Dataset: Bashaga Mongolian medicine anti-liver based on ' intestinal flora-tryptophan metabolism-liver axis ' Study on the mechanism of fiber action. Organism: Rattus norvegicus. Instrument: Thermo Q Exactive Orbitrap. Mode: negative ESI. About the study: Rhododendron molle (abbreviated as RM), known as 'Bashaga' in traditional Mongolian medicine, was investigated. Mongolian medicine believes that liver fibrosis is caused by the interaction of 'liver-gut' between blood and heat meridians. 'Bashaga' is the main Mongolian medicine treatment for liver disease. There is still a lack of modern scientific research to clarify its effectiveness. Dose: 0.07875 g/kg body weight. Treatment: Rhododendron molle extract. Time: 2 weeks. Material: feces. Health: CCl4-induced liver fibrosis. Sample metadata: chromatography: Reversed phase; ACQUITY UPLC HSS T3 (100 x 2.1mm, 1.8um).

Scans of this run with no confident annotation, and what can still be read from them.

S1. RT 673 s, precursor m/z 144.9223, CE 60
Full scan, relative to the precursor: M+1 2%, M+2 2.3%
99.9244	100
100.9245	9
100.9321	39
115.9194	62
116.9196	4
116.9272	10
Reads as inorganic or metal-containing ion. (p = 0.80)

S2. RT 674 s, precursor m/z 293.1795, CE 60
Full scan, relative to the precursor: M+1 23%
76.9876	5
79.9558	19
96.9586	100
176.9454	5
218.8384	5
Tentative composition C14H29O4S-. Some main peaks are unassigned, so the spectrum may be mixed.

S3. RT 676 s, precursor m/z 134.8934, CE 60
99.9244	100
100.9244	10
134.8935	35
Reads as inorganic or metal-containing ion. This scan alone may not settle the call. (p = 0.78)

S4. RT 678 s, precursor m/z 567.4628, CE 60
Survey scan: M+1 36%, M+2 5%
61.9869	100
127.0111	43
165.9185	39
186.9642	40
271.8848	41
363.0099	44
Tentative composition C34H63O6-. This scan alone may not settle the call. Some main peaks are unassigned, so the spectrum may be mixed.

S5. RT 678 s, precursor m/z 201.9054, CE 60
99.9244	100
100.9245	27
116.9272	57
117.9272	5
Reads as inorganic or metal-containing ion. (p = 0.80)

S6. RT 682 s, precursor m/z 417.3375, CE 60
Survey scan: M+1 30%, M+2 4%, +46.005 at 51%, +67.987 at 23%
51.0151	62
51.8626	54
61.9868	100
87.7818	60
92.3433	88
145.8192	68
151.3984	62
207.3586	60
Tentative composition C27H45O3-. Some main peaks are unassigned, so the spectrum may be mixed.

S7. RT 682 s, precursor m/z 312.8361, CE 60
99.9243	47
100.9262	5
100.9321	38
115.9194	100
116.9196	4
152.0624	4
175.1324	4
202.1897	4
Reads as inorganic or metal-containing ion. (p = 0.80)

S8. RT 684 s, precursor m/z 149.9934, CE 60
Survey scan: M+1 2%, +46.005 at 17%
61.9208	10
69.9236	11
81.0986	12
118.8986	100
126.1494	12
Reads as inorganic or metal-containing ion. (p = 0.65)

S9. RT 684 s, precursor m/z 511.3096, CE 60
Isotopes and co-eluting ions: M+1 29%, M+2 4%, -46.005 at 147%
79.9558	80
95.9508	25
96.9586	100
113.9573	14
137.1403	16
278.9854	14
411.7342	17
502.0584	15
The ion is C28H47O6S-. This ion alone may not settle the call. Some main peaks are unassigned, so the spectrum may be mixed.

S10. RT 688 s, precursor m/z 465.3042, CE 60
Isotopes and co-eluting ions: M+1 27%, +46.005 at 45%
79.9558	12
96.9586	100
[M-H]- of C27H46O4S; best candidate, uncertain: cholesterol sulfate, CC(C)CCCC(C)C1CCC2C3CC=C4CC(OS(=O)(=O)O)CCC4(C)C3CCC12C.

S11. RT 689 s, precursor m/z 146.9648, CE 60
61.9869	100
Reads as inorganic or metal-containing ion. (p = 0.65)

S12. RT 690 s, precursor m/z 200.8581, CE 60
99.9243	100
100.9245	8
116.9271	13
Reads as inorganic or metal-containing ion. (p = 0.80)

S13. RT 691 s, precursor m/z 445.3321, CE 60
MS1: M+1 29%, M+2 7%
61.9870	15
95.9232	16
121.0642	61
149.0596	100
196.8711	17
Tentative composition C28H45O4-. This scan alone may not settle the call. Some main peaks are unassigned, so the spectrum may be mixed.

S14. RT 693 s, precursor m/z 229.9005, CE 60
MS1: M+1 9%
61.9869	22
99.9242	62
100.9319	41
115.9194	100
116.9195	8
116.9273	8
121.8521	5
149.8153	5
Reads as inorganic or metal-containing ion. (p = 0.80)

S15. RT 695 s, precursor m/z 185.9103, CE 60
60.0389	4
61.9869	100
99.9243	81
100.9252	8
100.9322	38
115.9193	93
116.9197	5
Reads as inorganic or metal-containing ion. (p = 0.80)

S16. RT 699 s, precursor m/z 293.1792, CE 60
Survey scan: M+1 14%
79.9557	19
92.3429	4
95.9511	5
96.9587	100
The ion is C14H29O4S-. This scan alone may not settle the call.

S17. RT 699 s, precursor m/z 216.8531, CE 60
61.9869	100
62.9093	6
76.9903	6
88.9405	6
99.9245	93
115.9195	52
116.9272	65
Reads as inorganic or metal-containing ion. (p = 0.80)

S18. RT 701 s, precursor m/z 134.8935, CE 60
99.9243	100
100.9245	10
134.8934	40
Reads as inorganic or metal-containing ion. (p = 0.80)

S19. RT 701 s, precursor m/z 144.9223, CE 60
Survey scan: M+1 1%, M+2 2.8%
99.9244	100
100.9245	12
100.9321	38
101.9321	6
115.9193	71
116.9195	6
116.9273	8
Reads as inorganic or metal-containing ion. (p = 0.80)

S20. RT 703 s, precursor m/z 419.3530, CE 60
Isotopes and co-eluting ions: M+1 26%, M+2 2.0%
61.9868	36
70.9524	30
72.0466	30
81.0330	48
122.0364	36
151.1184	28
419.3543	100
Tentative composition C27H47O3-. Some main peaks are unassigned, so the spectrum may be mixed.

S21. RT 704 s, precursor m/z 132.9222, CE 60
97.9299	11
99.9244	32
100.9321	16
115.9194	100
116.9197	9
Reads as inorganic or metal-containing ion. (p = 0.80)

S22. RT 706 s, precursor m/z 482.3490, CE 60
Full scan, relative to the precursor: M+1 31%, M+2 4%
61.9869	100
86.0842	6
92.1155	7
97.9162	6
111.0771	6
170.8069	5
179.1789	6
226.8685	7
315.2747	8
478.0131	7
Tentative composition C27H48NO6-. This scan alone may not settle the call. Some main peaks are unassigned, so the spectrum may be mixed.

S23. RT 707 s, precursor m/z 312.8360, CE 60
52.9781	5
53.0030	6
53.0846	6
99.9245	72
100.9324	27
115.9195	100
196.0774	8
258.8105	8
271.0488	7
Reads as inorganic or metal-containing ion. (p = 0.80)

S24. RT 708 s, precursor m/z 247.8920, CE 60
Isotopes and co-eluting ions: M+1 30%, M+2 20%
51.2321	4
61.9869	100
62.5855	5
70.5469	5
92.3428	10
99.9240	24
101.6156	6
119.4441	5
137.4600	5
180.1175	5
Reads as inorganic or metal-containing ion. This scan alone may not settle the call. (p = 0.78)

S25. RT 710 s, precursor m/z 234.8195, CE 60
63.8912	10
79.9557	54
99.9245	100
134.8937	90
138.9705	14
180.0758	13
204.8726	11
Reads as inorganic or metal-containing ion. This scan alone may not settle the call. (p = 0.78)

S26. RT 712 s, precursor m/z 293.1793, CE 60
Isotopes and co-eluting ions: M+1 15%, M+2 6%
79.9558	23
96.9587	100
The ion is C14H29O4S-. This scan alone may not settle the call.

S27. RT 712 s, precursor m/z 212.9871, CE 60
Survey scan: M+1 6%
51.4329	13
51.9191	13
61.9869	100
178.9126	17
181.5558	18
Reads as inorganic or metal-containing ion. This scan alone may not settle the call. (p = 0.78)

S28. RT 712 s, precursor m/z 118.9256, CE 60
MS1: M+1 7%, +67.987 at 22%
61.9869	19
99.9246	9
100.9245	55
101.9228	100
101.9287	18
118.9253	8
Reads as inorganic or metal-containing ion. (p = 0.80)

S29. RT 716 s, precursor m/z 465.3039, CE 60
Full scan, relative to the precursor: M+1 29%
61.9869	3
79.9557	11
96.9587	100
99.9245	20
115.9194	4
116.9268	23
Tentative composition C27H45O4S-.

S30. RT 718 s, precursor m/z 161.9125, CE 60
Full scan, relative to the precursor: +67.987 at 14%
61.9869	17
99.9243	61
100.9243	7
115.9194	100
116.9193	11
Reads as inorganic or metal-containing ion. (p = 0.80)
